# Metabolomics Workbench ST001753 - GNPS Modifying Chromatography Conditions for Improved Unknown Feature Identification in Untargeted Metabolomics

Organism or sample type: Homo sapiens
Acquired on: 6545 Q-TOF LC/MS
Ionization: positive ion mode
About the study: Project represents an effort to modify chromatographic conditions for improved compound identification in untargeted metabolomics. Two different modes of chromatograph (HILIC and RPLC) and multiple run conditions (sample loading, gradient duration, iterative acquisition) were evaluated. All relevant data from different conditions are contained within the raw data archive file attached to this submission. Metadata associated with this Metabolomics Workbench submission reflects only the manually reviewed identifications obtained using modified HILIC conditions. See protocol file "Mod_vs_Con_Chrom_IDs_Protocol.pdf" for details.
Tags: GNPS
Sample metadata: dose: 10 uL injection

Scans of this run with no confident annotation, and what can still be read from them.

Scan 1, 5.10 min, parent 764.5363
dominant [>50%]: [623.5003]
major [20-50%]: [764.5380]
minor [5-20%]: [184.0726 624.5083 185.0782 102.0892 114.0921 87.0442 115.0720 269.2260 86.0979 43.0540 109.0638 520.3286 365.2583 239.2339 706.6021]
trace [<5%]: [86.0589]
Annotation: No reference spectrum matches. No confident formula. By mass alone: 114.0921 C6H12NO+, 87.0442 C4H7O2+, 43.0540 C3H7+.

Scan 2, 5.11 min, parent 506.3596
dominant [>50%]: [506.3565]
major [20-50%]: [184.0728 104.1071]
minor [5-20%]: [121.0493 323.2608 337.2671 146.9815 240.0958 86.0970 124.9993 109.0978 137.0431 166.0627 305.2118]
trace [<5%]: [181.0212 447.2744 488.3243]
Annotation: Tentatively the lipid LPC O-18:2 (C26H52NO6P, [M+H]+). Estimated probability 0.64.
Assigned peaks: 506.3565 C26H53NO6P+ (precursor); 323.2608 C23H33N+•; 166.0627 C5H13NO3P+; 124.9993 C2H6O4P+; 104.1071 C5H14NO+; 86.0970 C5H12N+

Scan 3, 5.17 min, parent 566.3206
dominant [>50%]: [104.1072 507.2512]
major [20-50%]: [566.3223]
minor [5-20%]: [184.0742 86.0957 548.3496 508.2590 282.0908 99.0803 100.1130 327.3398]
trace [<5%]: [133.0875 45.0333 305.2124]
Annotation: Likely the lipid LPC 20:4 (C28H50NO7P, [M+Na]+). Estimated probability 0.82.
Assigned peaks: 566.3223 C28H50NNaO7P+ (precursor); 507.2512 C25H41NaO7P+ (C3H9N lost); 305.2124 C19H29O3+; 104.1072 C5H14NO+; 100.1130 C6H14N+; 99.0803 C6H11O+; 86.0957 C5H12N+; 45.0333 C2H5O+

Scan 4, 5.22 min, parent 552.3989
dominant [>50%]: [184.0732]
major [20-50%]: [552.4001 104.1063]
minor [5-20%]: [60.0794 135.1150 89.0589 494.3206 252.1327 165.0806 388.3010]
trace [<5%]: [428.0190 379.2808 239.1470 419.1539]
Annotation: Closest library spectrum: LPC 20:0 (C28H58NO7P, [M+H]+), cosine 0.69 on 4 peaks; too weak to name it. No confident formula. By mass alone: 104.1063 C5H14NO+, 89.0589 C4H9O2+. Possible markers: 104.1063 (choline).

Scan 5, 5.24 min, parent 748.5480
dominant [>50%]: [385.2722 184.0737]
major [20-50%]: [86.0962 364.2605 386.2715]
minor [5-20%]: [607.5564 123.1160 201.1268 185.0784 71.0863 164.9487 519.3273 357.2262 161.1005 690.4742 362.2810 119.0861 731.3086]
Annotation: Tentative composition C40H79NO9P+. Class: Glycerophospholipids. Estimated probability 0.57.
Assigned peaks: 690.4742 C36H69NO9P+ (C4H10 lost); 357.2262 C19H33O6+; 201.1268 C14H17O+; 123.1160 C9H15+; 119.0861 C9H11+; 86.0962 C5H12N+; 71.0863 C5H11+

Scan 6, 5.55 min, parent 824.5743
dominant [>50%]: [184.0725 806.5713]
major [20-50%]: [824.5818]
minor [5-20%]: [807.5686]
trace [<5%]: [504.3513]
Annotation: Likely the lipid PC 38:5;O (C46H82NO9P, [M+H]+). Estimated probability 0.87.
Assigned peaks: 824.5818 C46H83NO9P+ (precursor); 806.5713 C46H81NO8P+ (H2O lost)

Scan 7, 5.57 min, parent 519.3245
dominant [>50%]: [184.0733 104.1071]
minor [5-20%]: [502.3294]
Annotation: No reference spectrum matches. Candidate ion formulas, none certain: C29H47N2O4S+, score 0.09. By mass alone: 104.1071 C5H14NO+. Possible markers: 104.1071 (choline).

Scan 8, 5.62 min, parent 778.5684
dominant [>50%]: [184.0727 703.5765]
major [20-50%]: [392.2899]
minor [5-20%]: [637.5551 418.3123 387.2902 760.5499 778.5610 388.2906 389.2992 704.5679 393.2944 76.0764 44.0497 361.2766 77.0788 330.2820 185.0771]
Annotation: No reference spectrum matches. No confident formula. By mass alone: 76.0764 C3H10NO+, 44.0497 C2H6N+.

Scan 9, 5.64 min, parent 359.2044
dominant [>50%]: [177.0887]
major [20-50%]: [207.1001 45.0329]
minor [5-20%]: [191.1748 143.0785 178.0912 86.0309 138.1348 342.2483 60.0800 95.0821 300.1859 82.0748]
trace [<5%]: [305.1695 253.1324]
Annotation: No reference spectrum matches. No confident formula. By mass alone: 60.0800 C3H10N+, 45.0329 C2H5O+.

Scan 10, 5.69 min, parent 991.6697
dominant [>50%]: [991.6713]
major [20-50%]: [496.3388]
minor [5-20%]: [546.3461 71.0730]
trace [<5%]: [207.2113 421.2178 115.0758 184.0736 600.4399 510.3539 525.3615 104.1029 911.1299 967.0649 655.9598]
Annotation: Tentatively the lipid LPC 16:0 (C24H50NO7P, [2M+H]+). This ion alone may not settle the call. Estimated probability 0.68.
Assigned peaks: 991.6713 C48H101N2O14P2+ (precursor); 207.2113 C15H27+; 115.0758 C6H11O2+

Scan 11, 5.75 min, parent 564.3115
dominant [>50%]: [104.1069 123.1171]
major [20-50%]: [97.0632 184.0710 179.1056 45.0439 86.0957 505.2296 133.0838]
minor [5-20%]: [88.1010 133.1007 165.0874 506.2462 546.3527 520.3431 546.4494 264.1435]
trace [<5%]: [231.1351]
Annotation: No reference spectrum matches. No confident formula. By mass alone: 133.1007 C10H13+, 123.1171 C9H15+, 104.1069 C5H14NO+, 86.0957 C5H12N+. Possible markers: 104.1069 (choline).

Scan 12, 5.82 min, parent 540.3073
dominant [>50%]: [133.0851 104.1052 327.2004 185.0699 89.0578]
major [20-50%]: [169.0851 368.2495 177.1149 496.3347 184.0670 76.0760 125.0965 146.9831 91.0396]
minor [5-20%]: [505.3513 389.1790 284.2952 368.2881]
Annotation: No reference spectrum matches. No confident formula. By mass alone: 125.0965 C8H13O+, 91.0396 C3H7O3+, 76.0760 C3H10NO+.

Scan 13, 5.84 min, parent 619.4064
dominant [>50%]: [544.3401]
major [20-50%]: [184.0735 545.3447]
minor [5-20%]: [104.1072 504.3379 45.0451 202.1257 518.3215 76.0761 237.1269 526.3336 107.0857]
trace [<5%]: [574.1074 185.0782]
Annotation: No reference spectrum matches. No confident formula. By mass alone: 107.0857 C8H11+, 104.1072 C5H14NO+, 76.0761 C3H10NO+. Possible markers: 104.1072 (choline).

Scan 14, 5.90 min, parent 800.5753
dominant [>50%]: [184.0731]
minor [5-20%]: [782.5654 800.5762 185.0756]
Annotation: Likely the lipid PC 36:3;O (C44H82NO9P, [M+H]+). Estimated probability 0.87.
Assigned peaks: 800.5762 C44H83NO9P+ (precursor); 782.5654 C44H81NO8P+ (H2O lost)

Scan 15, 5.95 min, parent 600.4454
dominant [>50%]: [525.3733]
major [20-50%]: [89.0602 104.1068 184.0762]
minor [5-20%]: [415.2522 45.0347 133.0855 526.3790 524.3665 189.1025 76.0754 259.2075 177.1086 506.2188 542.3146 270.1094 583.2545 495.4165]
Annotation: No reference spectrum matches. No confident formula. By mass alone: 104.1068 C5H14NO+, 89.0602 C4H9O2+, 76.0754 C3H10NO+, 45.0347 C2H5O+. Possible markers: 104.1068 (choline), 89.0602 (polyethylene glycol unit).

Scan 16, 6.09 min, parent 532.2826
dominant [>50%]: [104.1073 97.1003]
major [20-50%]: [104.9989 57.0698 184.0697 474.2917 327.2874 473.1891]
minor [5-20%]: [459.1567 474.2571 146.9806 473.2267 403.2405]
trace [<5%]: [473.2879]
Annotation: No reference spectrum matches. No confident formula. By mass alone: 104.1073 C5H14NO+, 97.1003 C7H13+, 57.0698 C4H9+. Possible markers: 104.1073 (choline).

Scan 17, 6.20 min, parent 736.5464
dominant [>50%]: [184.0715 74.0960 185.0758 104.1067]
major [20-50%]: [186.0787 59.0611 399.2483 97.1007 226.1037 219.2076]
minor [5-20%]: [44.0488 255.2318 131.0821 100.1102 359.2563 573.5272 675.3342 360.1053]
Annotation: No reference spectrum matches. No confident formula. By mass alone: 104.1067 C5H14NO+, 97.1007 C7H13+, 74.0960 C4H12N+, 59.0611 C2H7N2+, 44.0488 C2H6N+. Possible markers: 104.1067 (choline).

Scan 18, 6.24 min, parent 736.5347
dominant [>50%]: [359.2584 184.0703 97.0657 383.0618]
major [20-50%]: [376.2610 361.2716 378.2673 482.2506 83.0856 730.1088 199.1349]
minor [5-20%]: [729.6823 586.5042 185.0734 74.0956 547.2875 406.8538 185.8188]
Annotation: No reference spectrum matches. No confident formula. By mass alone: 97.0657 C6H9O+, 83.0856 C6H11+, 74.0956 C4H12N+.

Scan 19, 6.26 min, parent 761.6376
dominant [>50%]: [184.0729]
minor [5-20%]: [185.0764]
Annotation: Tentatively the lipid SM 38:1;O2 (C43H87N2O6P, [M+H]+). What was isolated is the M+2 isotope of that ion. Estimated probability 0.70.

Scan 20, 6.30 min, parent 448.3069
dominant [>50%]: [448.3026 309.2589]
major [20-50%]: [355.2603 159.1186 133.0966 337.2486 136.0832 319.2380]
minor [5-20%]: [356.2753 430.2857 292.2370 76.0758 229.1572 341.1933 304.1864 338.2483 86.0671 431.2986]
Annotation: Composition C26H42NO5+; not identified further.

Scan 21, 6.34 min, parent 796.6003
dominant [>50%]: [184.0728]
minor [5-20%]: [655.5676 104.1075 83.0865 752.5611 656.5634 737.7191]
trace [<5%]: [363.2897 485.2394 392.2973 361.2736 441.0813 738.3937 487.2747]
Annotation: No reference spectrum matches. No confident formula. By mass alone: 104.1075 C5H14NO+, 83.0865 C6H11+.

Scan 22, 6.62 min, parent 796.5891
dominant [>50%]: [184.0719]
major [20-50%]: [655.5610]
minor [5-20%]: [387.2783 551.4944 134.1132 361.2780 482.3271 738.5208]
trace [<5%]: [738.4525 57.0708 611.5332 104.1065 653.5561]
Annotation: C45H83NO8P+; most likely C45H82NO8P as [M+H]+. No structure assigned. Class: Glycerophospholipids. Estimated probability 0.83.
Assigned peaks: 482.3271 C23H49NO7P+; 104.1065 C5H14NO+; 57.0708 C4H9+

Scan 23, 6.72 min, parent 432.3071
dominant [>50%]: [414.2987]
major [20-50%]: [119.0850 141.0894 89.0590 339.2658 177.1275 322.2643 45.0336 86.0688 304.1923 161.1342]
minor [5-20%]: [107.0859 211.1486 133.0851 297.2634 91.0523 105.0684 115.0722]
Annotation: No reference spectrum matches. No confident formula. By mass alone: 119.0850 C9H11+, 107.0859 C8H11+, 89.0590 C4H9O2+, 45.0336 C2H5O+. Possible markers: 89.0590 (polyethylene glycol unit).

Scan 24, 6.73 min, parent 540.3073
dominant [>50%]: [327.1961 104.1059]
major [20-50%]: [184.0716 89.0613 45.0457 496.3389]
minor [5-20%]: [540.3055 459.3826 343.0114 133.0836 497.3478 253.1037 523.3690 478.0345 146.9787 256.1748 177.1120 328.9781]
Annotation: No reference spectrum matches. No confident formula. By mass alone: 104.1059 C5H14NO+. Possible markers: 104.1059 (choline).

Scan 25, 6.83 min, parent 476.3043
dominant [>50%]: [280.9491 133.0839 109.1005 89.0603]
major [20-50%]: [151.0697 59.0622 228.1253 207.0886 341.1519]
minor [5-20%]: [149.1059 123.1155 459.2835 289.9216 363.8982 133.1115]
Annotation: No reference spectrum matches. No confident formula. By mass alone: 109.1005 C8H13+, 89.0603 C4H9O2+. Possible markers: 89.0603 (polyethylene glycol unit).
